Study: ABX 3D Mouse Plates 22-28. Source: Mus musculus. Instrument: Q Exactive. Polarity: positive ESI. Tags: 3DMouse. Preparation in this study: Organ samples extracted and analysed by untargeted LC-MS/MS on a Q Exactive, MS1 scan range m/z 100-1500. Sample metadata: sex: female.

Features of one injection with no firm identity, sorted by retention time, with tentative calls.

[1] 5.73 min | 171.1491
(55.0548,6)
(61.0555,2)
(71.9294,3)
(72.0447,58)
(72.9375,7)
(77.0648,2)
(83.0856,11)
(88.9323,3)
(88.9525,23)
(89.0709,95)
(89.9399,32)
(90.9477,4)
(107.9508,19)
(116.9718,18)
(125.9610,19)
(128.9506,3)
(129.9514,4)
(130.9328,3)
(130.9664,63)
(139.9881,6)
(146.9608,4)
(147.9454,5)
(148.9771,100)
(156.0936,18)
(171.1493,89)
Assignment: Tentative composition C9H19N2O+. Much of the strong signal is not assigned to this ion.

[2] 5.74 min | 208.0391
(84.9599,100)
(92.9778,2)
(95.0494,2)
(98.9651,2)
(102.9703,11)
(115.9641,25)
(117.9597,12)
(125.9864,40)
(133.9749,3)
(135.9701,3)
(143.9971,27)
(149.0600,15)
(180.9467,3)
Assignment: Reads as calcium adduct ion (CaC7H10N3O2+).

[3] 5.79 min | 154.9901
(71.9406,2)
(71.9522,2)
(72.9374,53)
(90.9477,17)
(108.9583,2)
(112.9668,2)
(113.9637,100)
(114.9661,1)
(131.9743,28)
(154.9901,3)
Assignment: Reads as inorganic or metal-containing ion.

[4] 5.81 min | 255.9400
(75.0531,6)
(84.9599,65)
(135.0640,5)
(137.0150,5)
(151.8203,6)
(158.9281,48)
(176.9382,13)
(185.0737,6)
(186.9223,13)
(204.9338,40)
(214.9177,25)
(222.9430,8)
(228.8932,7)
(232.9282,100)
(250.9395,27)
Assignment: Reads as inorganic or metal-containing ion.

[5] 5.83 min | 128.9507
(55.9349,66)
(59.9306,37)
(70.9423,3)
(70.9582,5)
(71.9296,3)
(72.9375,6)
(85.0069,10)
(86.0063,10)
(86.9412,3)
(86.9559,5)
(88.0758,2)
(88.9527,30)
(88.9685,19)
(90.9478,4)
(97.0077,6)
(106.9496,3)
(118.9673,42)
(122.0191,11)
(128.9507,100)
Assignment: Reads as inorganic or metal-containing ion.

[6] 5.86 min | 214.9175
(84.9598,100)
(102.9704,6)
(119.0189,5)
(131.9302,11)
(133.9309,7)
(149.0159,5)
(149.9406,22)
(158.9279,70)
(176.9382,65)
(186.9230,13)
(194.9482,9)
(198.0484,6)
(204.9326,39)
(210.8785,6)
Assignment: Reads as inorganic or metal-containing ion.

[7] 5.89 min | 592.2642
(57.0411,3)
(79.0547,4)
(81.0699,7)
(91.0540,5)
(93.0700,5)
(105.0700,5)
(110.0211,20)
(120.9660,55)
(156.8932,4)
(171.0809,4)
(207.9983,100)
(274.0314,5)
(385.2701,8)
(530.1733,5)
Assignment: A weak lead: LPS 22:6, C28H44NO9P, [M+Na]+.
Peak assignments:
79.0547 C6H7+
81.0699 C6H9+
91.0540 C7H7+
93.0700 C7H9+
105.0700 C8H9+
110.0211 C3H5NNaO2+
171.0809 C12H11O+
207.9983 C3H8NNaO6P+

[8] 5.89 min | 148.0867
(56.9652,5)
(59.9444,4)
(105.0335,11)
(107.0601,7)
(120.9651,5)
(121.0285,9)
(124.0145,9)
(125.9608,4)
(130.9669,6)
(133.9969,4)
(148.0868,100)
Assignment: Ion formula C8H10N3+; adduct and structure open. This scan alone may not settle the call.
